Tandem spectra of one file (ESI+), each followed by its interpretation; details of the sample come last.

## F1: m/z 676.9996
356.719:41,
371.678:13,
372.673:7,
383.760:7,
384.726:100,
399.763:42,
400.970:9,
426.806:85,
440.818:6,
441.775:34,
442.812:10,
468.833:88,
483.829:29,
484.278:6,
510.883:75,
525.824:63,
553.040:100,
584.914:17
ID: Reads as inorganic or metal-containing ion. Estimated probability 0.65. Eluted at 2575 s.

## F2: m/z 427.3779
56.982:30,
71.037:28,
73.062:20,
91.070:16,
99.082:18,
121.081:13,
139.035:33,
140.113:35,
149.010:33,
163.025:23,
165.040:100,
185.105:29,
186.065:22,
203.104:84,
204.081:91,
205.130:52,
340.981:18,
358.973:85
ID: Tentative composition C26H51O4+. This scan alone may not settle the call. Some main peaks are unassigned, so the spectrum may be mixed. Eluted at 2575 s.

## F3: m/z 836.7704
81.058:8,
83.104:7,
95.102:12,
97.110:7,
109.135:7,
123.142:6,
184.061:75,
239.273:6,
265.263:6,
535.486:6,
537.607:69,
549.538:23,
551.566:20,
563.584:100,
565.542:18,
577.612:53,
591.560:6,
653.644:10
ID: Tentative composition C52H102NO6+. This scan alone may not settle the call. Eluted at 2574 s.

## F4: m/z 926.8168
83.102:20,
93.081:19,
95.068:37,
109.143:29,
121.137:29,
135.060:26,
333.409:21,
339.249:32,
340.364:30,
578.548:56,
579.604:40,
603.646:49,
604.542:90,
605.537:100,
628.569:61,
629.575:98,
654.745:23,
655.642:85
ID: Composition C59H108NO6+; not identified further. Eluted at 2574 s.

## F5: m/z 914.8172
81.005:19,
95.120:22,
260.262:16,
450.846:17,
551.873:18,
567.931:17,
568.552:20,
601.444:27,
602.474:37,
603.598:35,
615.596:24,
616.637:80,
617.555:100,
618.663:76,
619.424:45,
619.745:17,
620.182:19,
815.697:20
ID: Composition C58H108NO6+; not identified further. Eluted at 2575 s.

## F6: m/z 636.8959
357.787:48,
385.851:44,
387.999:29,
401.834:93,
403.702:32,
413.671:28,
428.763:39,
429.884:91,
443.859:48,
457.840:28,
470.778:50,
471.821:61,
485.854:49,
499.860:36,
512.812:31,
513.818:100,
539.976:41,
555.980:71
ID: Reads as inorganic or metal-containing ion. Estimated probability 0.65. Eluted at 2573 s.

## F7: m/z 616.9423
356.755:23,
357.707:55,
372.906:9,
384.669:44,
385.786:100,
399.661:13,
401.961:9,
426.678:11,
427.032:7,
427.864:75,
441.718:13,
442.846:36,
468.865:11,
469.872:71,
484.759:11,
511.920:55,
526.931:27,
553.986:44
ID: Reads as inorganic or metal-containing ion. Estimated probability 0.65. Eluted at 2573 s.

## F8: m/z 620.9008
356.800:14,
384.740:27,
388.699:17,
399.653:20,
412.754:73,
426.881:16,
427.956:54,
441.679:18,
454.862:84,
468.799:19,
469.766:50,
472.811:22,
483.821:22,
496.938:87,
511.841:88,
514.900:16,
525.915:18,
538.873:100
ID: Reads as inorganic or metal-containing ion. Estimated probability 0.65. Eluted at 2573 s.

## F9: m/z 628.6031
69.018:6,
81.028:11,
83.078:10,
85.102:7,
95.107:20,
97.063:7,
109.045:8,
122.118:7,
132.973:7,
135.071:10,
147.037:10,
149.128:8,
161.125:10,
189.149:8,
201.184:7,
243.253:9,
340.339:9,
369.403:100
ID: Tentative composition C42H78NO2+. This scan alone may not settle the call. Some main peaks are unassigned, so the spectrum may be mixed. Eluted at 2573 s.

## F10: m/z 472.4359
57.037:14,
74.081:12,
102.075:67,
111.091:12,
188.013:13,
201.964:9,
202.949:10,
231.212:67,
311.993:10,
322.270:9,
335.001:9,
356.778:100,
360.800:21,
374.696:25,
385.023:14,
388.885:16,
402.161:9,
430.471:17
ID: Tentative composition C28H58NO4+. Some main peaks are unassigned, so the spectrum may be mixed. Eluted at 2575 s.

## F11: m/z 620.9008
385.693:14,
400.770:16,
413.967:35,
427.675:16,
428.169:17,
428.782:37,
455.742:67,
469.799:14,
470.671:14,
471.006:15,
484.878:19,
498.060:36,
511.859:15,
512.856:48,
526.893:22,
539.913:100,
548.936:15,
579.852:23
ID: Reads as inorganic or metal-containing ion. Estimated probability 0.65. Eluted at 2575 s.

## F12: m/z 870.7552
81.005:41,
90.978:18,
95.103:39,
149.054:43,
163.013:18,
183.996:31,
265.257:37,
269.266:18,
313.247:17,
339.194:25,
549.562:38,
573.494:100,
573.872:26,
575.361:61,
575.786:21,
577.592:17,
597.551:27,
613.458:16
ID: Composition C55H100NO6+; not identified further. Eluted at 2573 s.

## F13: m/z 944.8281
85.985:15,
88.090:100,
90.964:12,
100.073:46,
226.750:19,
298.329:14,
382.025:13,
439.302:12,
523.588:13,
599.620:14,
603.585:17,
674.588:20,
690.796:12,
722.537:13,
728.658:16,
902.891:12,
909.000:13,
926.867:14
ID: Tentative composition C59H110NO7+. Another ion of the same compound would help confirm this. Some main peaks are unassigned, so the spectrum may be mixed. Eluted at 2573 s.

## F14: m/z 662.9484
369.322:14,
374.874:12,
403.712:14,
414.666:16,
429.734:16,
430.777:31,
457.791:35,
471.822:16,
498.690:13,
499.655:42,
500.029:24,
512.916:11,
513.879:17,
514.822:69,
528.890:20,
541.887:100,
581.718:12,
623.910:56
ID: Reads as inorganic or metal-containing ion. Estimated probability 0.65. Eluted at 2575 s.

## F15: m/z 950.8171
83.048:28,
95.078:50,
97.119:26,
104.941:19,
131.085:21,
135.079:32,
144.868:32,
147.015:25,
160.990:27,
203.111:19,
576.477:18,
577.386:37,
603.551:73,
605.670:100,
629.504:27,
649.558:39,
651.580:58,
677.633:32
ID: Tentative composition C61H108NO6+. Eluted at 2573 s.

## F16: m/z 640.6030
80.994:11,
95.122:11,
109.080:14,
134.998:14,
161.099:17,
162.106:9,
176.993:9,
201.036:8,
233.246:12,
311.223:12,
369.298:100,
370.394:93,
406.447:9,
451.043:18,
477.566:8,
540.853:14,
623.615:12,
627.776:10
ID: Tentative composition C43H78NO2+. This scan alone may not settle the call. Some main peaks are unassigned, so the spectrum may be mixed. Eluted at 2574 s.

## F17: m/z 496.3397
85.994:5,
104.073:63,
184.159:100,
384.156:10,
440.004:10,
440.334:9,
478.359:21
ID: Tentative composition C24H51NO7P+. Some main peaks are unassigned, so the spectrum may be mixed. Eluted at 2573 s.

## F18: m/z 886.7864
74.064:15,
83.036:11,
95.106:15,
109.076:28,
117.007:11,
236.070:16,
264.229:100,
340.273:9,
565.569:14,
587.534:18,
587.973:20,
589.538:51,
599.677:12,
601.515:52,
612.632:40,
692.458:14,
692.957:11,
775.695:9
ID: Tentative composition C56H104NO6+. Eluted at 2576 s.

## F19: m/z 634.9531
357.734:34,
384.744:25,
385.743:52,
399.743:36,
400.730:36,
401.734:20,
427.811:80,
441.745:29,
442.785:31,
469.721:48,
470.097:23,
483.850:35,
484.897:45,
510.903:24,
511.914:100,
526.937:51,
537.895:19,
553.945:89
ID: Reads as inorganic or metal-containing ion. Estimated probability 0.65. Eluted at 2573 s.

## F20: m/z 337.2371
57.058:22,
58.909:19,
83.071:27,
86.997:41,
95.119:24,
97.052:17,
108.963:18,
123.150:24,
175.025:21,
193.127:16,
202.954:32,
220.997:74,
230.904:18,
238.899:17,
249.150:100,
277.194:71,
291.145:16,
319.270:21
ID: Tentative composition C20H33O4+. This scan alone may not settle the call. Some main peaks are unassigned, so the spectrum may be mixed. Eluted at 2576 s.

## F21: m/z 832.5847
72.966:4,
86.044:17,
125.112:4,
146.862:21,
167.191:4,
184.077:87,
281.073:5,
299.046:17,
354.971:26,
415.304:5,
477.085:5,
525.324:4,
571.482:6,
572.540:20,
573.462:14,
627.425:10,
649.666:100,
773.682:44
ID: Tentative composition C48H83NO8P+. Eluted at 2576 s.

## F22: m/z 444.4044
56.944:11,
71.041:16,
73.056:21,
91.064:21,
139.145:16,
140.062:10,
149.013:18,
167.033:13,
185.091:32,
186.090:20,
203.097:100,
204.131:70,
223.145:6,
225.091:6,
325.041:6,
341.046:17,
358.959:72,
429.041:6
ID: Tentative composition C26H54NO4+. Some main peaks are unassigned, so the spectrum may be mixed. Eluted at 2574 s.

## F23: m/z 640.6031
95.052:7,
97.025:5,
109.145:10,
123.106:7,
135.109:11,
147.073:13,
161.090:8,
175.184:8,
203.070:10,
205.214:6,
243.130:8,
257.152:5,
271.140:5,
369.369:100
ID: Tentative composition C43H78NO2+. This scan alone may not settle the call. Eluted at 2573 s.

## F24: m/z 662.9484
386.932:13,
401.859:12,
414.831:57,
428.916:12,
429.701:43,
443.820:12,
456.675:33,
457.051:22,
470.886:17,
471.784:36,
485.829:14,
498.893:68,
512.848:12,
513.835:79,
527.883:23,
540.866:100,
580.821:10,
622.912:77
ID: Reads as inorganic or metal-containing ion. Estimated probability 0.65. Eluted at 2574 s.

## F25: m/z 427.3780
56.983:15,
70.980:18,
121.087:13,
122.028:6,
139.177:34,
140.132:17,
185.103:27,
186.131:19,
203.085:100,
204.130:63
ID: Tentative composition C26H51O4+. Some main peaks are unassigned, so the spectrum may be mixed. Eluted at 2574 s.

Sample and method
Source: Homo sapiens
Instrument: Orbitrap Eclipse
Preparation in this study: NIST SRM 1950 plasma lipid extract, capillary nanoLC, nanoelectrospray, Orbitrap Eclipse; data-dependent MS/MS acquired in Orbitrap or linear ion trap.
Method: MS/MS in quadrupole linear ion trap
Material: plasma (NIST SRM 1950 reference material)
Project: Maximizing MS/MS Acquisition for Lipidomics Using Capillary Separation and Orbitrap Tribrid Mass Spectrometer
